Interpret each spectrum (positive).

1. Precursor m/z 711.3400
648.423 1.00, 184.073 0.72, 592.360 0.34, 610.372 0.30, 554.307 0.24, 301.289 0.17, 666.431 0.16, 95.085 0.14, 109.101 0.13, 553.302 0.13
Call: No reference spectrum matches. No formula scored well. By mass alone: 109.101 C8H13+, 95.085 C7H11+. Retention 2789 s.

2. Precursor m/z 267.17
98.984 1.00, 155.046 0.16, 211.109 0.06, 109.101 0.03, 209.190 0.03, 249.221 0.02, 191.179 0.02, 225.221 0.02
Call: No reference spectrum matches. No formula scored well. Retention 607 s.

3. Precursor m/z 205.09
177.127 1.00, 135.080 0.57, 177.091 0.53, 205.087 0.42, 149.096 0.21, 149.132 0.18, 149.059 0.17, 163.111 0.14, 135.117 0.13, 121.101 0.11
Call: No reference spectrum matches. No formula scored well. Retention 805 s.

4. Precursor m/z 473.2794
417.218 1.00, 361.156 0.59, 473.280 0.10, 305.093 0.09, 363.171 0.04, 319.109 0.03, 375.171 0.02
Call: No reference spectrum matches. No formula scored well. Retention 1733 s.

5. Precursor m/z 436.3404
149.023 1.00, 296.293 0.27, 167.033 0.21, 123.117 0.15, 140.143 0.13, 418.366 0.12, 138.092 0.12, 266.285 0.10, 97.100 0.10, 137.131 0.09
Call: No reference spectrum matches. No formula scored well. By mass alone: 140.143 C9H18N+, 137.131 C10H17+, 123.117 C9H15+, 97.100 C7H13+. Retention 1853 s.

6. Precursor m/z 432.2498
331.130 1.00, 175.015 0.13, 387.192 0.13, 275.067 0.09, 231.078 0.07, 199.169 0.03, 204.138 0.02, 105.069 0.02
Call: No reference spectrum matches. No formula scored well. Retention 599 s.

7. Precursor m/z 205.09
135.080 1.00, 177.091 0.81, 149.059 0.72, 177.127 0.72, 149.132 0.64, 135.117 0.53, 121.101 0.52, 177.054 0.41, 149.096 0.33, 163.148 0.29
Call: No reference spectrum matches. No formula scored well. Retention 669 s.

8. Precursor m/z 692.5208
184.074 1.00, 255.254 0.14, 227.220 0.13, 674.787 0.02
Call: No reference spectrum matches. No formula scored well. Retention 2973 s.

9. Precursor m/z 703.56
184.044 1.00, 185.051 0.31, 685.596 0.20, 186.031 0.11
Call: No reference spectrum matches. No formula scored well. Retention 2786 s.

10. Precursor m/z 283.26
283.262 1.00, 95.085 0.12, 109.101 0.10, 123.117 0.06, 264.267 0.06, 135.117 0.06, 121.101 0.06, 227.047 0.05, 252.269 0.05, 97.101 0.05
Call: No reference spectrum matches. No formula scored well. Retention 1234 s.

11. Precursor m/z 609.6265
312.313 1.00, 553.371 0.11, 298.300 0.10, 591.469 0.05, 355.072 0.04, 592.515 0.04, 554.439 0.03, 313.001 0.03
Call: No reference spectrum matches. No formula scored well. Retention 2175 s.

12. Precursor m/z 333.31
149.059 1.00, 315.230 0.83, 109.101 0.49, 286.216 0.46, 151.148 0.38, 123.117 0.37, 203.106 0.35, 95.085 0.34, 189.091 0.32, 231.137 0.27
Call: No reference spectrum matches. No formula scored well. By mass alone: 123.117 C9H15+, 109.101 C8H13+, 95.085 C7H11+. Retention 1085 s.

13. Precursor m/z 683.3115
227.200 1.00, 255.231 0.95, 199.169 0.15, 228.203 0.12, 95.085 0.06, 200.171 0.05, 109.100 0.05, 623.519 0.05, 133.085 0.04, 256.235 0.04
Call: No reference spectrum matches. No formula scored well. By mass alone: 95.085 C7H11+. Retention 2036 s.

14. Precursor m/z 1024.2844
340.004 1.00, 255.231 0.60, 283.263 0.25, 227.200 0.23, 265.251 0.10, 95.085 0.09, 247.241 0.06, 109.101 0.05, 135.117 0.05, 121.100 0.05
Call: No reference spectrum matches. No formula scored well. By mass alone: 135.117 C10H15+, 121.100 C9H13+, 109.101 C8H13+, 95.085 C7H11+. Retention 2809 s.

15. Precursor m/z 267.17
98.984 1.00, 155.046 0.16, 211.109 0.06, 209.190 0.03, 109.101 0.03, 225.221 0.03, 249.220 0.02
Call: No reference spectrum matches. No formula scored well. Retention 736 s.

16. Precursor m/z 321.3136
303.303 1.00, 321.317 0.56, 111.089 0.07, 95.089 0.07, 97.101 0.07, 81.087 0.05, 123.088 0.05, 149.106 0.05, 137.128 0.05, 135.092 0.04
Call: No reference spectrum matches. No formula scored well. By mass alone: 97.101 C7H13+. Retention 2164 s.

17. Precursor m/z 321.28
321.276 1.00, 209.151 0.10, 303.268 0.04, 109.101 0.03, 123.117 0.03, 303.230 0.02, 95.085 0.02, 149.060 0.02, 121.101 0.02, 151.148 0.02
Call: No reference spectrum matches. No formula scored well. By mass alone: 151.148 C11H19+, 123.117 C9H15+, 121.101 C9H13+, 109.101 C8H13+, 95.085 C7H11+. Retention 1043 s.

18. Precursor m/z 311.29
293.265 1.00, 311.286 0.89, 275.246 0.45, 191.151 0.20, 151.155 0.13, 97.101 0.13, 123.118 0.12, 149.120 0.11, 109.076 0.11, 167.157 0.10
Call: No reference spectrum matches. No formula scored well. By mass alone: 109.076 C6H9N2+, 97.101 C7H13+. Retention 1602 s.

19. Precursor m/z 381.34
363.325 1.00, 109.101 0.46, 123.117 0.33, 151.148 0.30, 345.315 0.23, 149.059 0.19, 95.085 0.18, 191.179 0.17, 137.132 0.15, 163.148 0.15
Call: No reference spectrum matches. No formula scored well. By mass alone: 163.148 C12H19+, 151.148 C11H19+, 137.132 C10H17+, 123.117 C9H15+, 109.101 C8H13+, 95.085 C7H11+. Retention 1193 s.

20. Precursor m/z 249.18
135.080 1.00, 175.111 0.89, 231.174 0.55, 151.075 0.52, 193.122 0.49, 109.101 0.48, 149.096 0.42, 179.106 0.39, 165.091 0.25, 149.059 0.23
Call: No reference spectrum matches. No formula scored well. Retention 1147 s.

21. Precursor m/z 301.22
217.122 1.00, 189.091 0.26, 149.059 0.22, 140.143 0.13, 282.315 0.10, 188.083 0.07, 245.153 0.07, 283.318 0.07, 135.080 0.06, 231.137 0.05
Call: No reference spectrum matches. No formula scored well. Retention 1069 s.

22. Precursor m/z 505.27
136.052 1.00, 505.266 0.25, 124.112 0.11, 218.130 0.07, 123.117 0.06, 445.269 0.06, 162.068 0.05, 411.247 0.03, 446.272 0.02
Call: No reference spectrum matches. No formula scored well. By mass alone: 124.112 C8H14N+, 123.117 C9H15+. Retention 1221 s.

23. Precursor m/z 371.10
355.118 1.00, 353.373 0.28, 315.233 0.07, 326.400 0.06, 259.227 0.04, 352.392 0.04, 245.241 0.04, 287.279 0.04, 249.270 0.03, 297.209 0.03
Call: Reads as siloxane background ion. A better scan would help confirm this. Retention 1304 s.

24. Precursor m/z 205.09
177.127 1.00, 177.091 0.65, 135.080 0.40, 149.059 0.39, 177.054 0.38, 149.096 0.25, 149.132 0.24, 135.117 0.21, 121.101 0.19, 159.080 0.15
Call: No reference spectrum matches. No formula scored well. Retention 545 s.

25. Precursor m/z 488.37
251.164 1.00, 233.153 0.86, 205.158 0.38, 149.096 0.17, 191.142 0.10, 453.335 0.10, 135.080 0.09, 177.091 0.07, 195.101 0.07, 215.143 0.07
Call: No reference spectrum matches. No formula scored well. By mass alone: 149.096 C10H13O+, 135.080 C9H11O+. Retention 1715 s.

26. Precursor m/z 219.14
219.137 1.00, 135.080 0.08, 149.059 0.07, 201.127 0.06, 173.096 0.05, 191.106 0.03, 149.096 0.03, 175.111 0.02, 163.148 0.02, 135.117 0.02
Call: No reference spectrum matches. No formula scored well. Retention 966 s.

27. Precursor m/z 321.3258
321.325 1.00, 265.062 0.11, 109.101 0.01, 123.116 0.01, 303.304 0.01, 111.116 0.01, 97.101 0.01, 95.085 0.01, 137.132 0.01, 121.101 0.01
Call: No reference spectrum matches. No formula scored well. By mass alone: 137.132 C10H17+, 123.116 C9H15+, 121.101 C9H13+, 111.116 C8H15+, 109.101 C8H13+, 97.101 C7H13+, 95.085 C7H11+. Retention 1948 s.

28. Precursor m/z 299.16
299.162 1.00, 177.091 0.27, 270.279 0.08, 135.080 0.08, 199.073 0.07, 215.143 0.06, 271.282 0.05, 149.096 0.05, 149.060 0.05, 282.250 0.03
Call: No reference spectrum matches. No formula scored well. By mass alone: 149.096 C10H13O+, 135.080 C9H11O+. Retention 712 s.

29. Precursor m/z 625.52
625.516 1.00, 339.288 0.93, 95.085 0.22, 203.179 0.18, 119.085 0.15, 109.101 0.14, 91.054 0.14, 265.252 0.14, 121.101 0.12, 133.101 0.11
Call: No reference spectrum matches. No formula scored well. By mass alone: 133.101 C10H13+, 121.101 C9H13+, 119.085 C9H11+, 109.101 C8H13+, 95.085 C7H11+, 91.054 C7H7+. Retention 2838 s.

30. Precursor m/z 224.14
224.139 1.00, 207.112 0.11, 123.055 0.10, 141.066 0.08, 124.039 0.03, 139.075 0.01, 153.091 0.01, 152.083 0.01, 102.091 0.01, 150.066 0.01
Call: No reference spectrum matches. No formula scored well. By mass alone: 141.066 C6H9N2O2+, 139.075 C8H11O2+, 124.039 C6H6NO2+, 123.055 C6H7N2O+, 102.091 C5H12NO+. Retention 627 s.

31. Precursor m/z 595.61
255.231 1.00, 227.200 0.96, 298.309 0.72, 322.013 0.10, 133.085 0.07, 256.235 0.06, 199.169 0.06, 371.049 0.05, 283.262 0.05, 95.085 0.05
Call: The ion at 298.309 would be the monomer if this is a proton-bound dimer. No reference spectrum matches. No formula scored well. By mass alone: 133.085 C6H13O3+. Retention 2151 s.

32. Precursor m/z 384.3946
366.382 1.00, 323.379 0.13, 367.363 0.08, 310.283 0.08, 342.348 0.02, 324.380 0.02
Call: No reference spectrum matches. No formula scored well. Retention 2525 s.

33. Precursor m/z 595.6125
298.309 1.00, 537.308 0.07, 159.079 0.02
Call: The ion at 298.309 would be the monomer if this is a proton-bound dimer. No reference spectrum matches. No formula scored well. Retention 2020 s.

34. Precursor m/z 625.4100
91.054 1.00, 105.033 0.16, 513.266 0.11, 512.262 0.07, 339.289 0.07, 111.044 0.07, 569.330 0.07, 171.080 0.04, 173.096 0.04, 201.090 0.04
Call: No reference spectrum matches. No formula scored well. By mass alone: 111.044 C6H7O2+, 91.054 C7H7+. Retention 2689 s.

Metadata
Species: Homo sapiens
Instrument: LTQ Orbitrap Velos
Method: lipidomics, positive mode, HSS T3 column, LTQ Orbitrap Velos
Treatment: mock infection
Time: 48 h
Material: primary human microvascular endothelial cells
Extract: MPLEx chloroform phase (lipids)
Dataset: Primary human microvascular endothelial cells lipidome response to an icMERS (GNPS)
